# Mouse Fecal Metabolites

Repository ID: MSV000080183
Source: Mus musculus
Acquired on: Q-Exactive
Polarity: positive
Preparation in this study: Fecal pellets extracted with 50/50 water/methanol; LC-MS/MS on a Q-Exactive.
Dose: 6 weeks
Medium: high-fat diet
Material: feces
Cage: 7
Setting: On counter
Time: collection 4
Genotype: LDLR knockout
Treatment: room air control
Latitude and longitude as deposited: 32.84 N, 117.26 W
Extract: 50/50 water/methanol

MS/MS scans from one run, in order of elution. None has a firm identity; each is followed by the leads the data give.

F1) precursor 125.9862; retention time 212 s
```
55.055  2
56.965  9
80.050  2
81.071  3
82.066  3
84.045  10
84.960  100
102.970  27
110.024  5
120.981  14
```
Probably not a sample metabolite as such: calcium adduct ion, CaC3H4NO2+. Confidence 0.65.

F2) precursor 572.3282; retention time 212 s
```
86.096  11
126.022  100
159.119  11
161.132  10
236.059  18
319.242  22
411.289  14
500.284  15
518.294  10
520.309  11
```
Likely formula C29H49NO8S ([M+H]+, ion C29H50NO8S+). Likely class: Steroids and steroid derivatives. Confidence 0.75.
Assigned peaks: 518.294 C29H44NO5S+; 500.284 C29H42NO4S+; 411.289 C27H39O3+; 236.059 C8H14NO5S+; 161.132 C12H17+; 126.022 C2H8NO3S+; 86.096 C5H12N+

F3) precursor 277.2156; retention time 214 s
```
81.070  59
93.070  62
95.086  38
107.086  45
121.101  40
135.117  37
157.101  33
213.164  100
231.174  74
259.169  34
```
Composition C18H29O2+; not identified further. Likely class: Fatty Acyls. This scan alone may not settle the call. Confidence 0.98.
Assigned peaks: 231.174 C16H23O+; 213.164 C16H21+; 135.117 C10H15+; 121.101 C9H13+; 107.086 C8H11+; 95.086 C7H11+; 93.070 C7H9+; 81.070 C6H9+

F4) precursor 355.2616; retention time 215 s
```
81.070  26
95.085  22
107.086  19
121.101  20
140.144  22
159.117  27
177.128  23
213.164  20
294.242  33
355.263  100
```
Composition C24H35O2+; not identified further. Likely class: Steroids and steroid derivatives. Confidence 1.00.
Assigned peaks: 355.263 precursor; 213.164 C16H21+; 177.128 C12H17O+; 159.117 C12H15+; 121.101 C9H13+; 107.086 C8H11+; 95.085 C7H11+; 81.070 C6H9+

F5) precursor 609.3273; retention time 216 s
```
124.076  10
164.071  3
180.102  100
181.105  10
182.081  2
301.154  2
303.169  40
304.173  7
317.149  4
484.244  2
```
Best ion formula, uncertain: C33H45N4O7+. Likely class: Tetrapyrroles and derivatives. Confidence 0.87.
Assigned peaks: 303.169 C17H23N2O3+; 180.102 C10H14NO2+; 124.076 C7H10NO+

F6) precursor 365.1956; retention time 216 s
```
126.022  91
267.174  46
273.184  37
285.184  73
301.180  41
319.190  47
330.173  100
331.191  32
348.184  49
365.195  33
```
Best ion formula, uncertain: C20H29O6+. Confidence 0.58.
Assigned peaks: 365.195 precursor; 319.190 C19H27O4+; 301.180 C19H25O3+; 285.184 C19H25O2+; 273.184 C18H25O2+; 267.174 C19H23O+

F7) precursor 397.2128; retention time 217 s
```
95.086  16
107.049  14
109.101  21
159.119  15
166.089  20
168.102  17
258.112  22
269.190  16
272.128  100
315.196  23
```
Low-mass fragments fit 109.101 C8H13+, 95.086 C7H11+. Candidate ion formulas, none certain: C23H29N2O4+, score 0.25.

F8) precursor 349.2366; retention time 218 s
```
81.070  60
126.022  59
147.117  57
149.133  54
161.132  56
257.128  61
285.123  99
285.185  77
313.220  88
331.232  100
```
Likely formula C21H32O4 ([M+H]+, ion C21H33O4+). Confidence 0.71.
Assigned peaks: 285.185 C19H25O2+; 161.132 C12H17+; 149.133 C11H17+; 147.117 C11H15+; 81.070 C6H9+
Ranked candidates for C21H32O4 [M+H]+: Alfadolone, CC12CC(=O)C3C(CCC4CC(O)CCC43C)C1CCC2C(=O)CO: 0.38; CC(=O)C1(O)CCC2C3CCC4CC(O)CCC4(C)C3C(=O)CC21C: 0.10; not listed: 0.52

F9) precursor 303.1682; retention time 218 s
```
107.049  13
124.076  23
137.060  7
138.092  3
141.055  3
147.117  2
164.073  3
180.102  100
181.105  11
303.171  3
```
Likely formula C17H22N2O3 ([M+H]+, ion C17H23N2O3+). Confidence 0.72.
Assigned peaks: 303.171 precursor; 180.102 C10H14NO2+; 137.060 C8H9O2+; 124.076 C7H10NO+; 107.049 C7H7O+

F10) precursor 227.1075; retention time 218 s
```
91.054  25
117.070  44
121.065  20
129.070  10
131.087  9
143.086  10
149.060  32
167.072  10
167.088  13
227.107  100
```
Tentatively Pinosylvin methyl ether, COc1cc(O)cc(C=Cc2ccccc2)c1 (C15H14O2, [M+H]+). Confidence 0.63.
Assigned peaks: 227.107 precursor; 149.060 C9H9O2+; 143.086 C11H11+; 129.070 C10H9+; 121.065 C8H9O+; 117.070 C9H9+; 91.054 C7H7+
Ranked candidates for C15H14O2 [M+H]+: Pinosylvin methyl ether, COc1cc(O)cc(C=Cc2ccccc2)c1: 0.63; C=C1C(OC)=CC(=O)C1C=Cc1ccccc1: 0.04; 5-methoxy-2-[(E)-2-phenylethenyl]phenol, COc1ccc(C=Cc2ccccc2)c(O)c1: 0.03; not listed: 0.30

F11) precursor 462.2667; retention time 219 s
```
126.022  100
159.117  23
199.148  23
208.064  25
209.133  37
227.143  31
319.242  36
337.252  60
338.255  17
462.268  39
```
Best ion formula, uncertain: C26H40NO4S+. Confidence 0.64.
Assigned peaks: 462.268 precursor; 337.252 C24H33O+; 319.242 C24H31+; 227.143 C16H19O+; 209.133 C16H17+; 208.064 C7H14NO4S+; 199.148 C15H19+; 159.117 C12H15+; 126.022 C2H8NO3S+

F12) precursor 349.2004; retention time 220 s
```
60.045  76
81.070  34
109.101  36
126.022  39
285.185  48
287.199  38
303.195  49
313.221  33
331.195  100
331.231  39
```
Likely formula C20H28O5 ([M+H]+, ion C20H29O5+). Confidence 0.78.
Assigned peaks: 303.195 C19H27O3+; 287.199 C19H27O2+; 285.185 C19H25O2+; 109.101 C8H13+; 81.070 C6H9+

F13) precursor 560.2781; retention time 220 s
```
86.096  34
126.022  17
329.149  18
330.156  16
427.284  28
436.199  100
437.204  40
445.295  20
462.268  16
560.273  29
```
Low-mass fragments fit 86.096 C5H12N+.

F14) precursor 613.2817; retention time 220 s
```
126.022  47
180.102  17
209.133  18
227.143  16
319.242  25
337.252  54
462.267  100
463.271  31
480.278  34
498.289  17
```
[M+NH4]+ of C26H45NO10S2; a weak lead is 3-Sulfocholyltaurine, CC(CCC(=O)NCCS(=O)(=O)O)C1CCC2C3C(O)CC4CC(OS(=O)(=O)O)CCC4(C)C3CC(O)C12C or something close to it. Likely class: Steroids and steroid derivatives. Confidence 0.52.
Assigned peaks: 498.289 C23H48NO6S2+; 227.143 C16H19O+; 180.102 C10H14NO2+; 126.022 C2H8NO3S+
Ranked candidates for C26H45NO10S2 [M+NH4]+: 3-Sulfocholyltaurine, CC(CCC(=O)NCCS(=O)(=O)O)C1CCC2C3C(O)CC4CC(OS(=O)(=O)O)CCC4(C)C3CC(O)C12C: 0.28; CC(CCC(=O)NCCS(=O)(=O)O)C1CCC2C3C(OS(=O)(=O)O)CC4CC(O)CCC4(C)C3CC(O)C12C: 0.14; CC(CCC(=O)NCCS(=O)(=O)O)C1CCC2C3C(O)CC4CC(O)CCC4(C)C3CC(OS(=O)(=O)O)C12C (in silico): 0.03; not listed: 0.55

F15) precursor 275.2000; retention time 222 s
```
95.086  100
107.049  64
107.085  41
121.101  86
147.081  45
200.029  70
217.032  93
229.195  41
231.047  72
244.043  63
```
Best ion formula, uncertain: C18H27O2+. Confidence 0.82.
Assigned peaks: 229.195 C17H25+; 147.081 C10H11O+; 121.101 C9H13+; 107.085 C8H11+; 107.049 C7H7O+; 95.086 C7H11+

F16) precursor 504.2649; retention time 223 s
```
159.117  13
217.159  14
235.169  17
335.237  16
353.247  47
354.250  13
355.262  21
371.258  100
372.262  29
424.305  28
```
Best ion formula, uncertain: C24H42NO8S+.

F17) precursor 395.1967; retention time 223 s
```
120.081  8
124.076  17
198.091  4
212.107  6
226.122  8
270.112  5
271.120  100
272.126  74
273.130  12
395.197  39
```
Best ion formula, uncertain: C23H27N2O4+. Confidence 0.81.
Assigned peaks: 395.197 precursor; 272.126 C16H18NO3+; 271.120 C16H17NO3+•; 270.112 C16H16NO3+; 226.122 C15H16NO+; 212.107 C14H14NO+; 198.091 C13H12NO+; 124.076 C7H10NO+; 120.081 C8H10N+

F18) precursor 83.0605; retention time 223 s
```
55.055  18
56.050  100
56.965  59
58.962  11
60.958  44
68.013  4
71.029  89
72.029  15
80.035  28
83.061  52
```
Composition C4H7N2+; not identified further. This scan alone may not settle the call. Some main peaks are unassigned, so the spectrum may be mixed.

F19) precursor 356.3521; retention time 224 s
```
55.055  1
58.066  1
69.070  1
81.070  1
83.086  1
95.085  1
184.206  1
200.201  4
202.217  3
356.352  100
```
Best ion formula, uncertain: C22H46NO2+. Confidence 0.71.
Assigned peaks: 356.352 precursor; 202.217 C12H28NO+; 200.201 C12H26NO+; 184.206 C12H26N+; 95.085 C7H11+; 83.086 C6H11+; 81.070 C6H9+; 69.070 C5H9+; 58.066 C3H8N+; 55.055 C4H7+

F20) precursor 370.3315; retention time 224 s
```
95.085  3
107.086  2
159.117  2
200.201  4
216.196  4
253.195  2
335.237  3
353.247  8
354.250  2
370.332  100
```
Low-mass fragments fit 159.117 C12H15+, 107.086 C8H11+, 95.085 C7H11+.

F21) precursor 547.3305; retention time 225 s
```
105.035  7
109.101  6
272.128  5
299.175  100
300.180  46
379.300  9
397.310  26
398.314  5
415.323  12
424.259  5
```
Likely formula C32H42N4O4 ([M+H]+, ion C32H43N4O4+). This scan alone may not settle the call. Confidence 0.72.
Assigned peaks: 424.259 C25H34N3O3+; 379.300 C27H39O+; 299.175 C18H23N2O2+; 272.128 C16H18NO3+; 109.101 C8H13+; 105.035 C7H5O+

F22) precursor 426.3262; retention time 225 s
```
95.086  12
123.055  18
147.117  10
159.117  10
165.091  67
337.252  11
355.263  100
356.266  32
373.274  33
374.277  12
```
Low-mass fragments fit 159.117 C12H15+, 147.117 C11H15+, 95.086 C7H11+.

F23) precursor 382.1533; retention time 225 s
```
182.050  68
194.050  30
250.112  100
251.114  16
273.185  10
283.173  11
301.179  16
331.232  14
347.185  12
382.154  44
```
Likely formula C16H23N5O4S ([M+H]+, ion C16H24N5O4S+). Likely class: Purine nucleosides. Confidence 0.76.
Assigned peaks: 382.154 precursor; 250.112 C11H16N5S+; 182.050 C6H8N5S+
Ranked candidates for C16H23N5O4S [M+H]+: CSc1nc(NCC=C(C)C)c2ncn(C3OC(CO)C(O)C3O)c2n1: 0.44; C=C(C)CCNc1nc(SC)nc2c1ncn2C1OC(CO)C(O)C1O: 0.07; CSc1nc2c(NCC=C(C)C)ncnc2n1C1OC(CO)C(O)C1O: 0.06; not listed: 0.43

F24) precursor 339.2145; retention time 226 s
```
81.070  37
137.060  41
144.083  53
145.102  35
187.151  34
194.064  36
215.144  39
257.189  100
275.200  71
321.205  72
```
Mass differences fit H2O to 321.205, CH2O2 + H2O to 275.200. Low-mass fragments fit 145.102 C11H13+, 81.070 C6H9+.

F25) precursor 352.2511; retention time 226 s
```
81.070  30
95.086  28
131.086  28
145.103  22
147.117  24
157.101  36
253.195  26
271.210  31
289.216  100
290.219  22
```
Low-mass fragments fit 147.117 C11H15+, 131.086 C10H11+, 95.086 C7H11+, 81.070 C6H9+.

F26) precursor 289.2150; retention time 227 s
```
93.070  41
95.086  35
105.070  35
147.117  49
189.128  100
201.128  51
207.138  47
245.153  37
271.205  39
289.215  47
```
Composition C19H29O2+; not identified further. This scan alone may not settle the call. Confidence 0.95.
Assigned peaks: 289.215 precursor; 271.205 C19H27O+; 245.153 C16H21O2+; 207.138 C13H19O2+; 201.128 C14H17O+; 189.128 C13H17O+; 147.117 C11H15+; 105.070 C8H9+; 95.086 C7H11+; 93.070 C7H9+

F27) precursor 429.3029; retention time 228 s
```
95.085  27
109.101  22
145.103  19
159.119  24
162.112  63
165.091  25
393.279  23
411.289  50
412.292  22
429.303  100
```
Composition C27H41O4+; not identified further. Likely class: Steroids and steroid derivatives. Confidence 1.00.
Assigned peaks: 429.303 precursor; 411.289 C27H39O3+; 393.279 C27H37O2+; 165.091 C10H13O2+; 109.101 C8H13+; 95.085 C7H11+

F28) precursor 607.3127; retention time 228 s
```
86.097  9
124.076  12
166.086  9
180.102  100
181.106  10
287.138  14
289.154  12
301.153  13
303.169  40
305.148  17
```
Best ion formula, uncertain: C33H43N4O7+. Likely class: Tetrapyrroles and derivatives. Confidence 0.82.
Assigned peaks: 305.148 C16H21N2O4+; 303.169 C17H23N2O3+; 301.153 C17H21N2O3+; 289.154 C16H21N2O3+; 287.138 C16H19N2O3+; 180.102 C10H14NO2+; 166.086 C9H12NO2+; 124.076 C7H10NO+; 86.097 C5H12N+

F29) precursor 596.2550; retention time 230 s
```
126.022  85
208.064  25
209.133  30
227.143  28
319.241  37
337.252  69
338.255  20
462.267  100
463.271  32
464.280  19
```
[M+H]+ of C26H45NO10S2; a weak lead is 3-Sulfocholyltaurine, CC(CCC(=O)NCCS(=O)(=O)O)C1CCC2C3C(O)CC4CC(OS(=O)(=O)O)CCC4(C)C3CC(O)C12C or something close to it. Likely class: Steroids and steroid derivatives. Confidence 0.52.
Assigned peaks: 462.267 C22H40NO9+; 337.252 C24H33O+; 319.241 C24H31+; 227.143 C16H19O+; 209.133 C16H17+; 208.064 C7H14NO4S+; 126.022 C2H8NO3S+
Ranked candidates for C26H45NO10S2 [M+H]+: 3-Sulfocholyltaurine, CC(CCC(=O)NCCS(=O)(=O)O)C1CCC2C3C(O)CC4CC(OS(=O)(=O)O)CCC4(C)C3CC(O)C12C: 0.40; CC(CCC(=O)NCCS(=O)(=O)O)C1CCC2C3C(OS(=O)(=O)O)CC4CC(O)CCC4(C)C3CC(O)C12C: 0.13; CC(CCC(=O)NCCS(=O)(=O)O)C1CCC2C3C(OS(=O)(=O)O)C(O)C4CC(O)CCC4(C)C3CCC12C: 0.06; not listed: 0.41

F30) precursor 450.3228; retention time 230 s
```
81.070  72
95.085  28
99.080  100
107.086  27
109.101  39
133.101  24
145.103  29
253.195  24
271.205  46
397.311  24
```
Likely formula C26H40O5 ([M+NH4]+, ion C26H44NO5+). Confidence 0.82.
Assigned peaks: 271.205 C19H27O+; 133.101 C10H13+; 109.101 C8H13+; 107.086 C8H11+; 99.080 C6H11O+; 95.085 C7H11+; 81.070 C6H9+
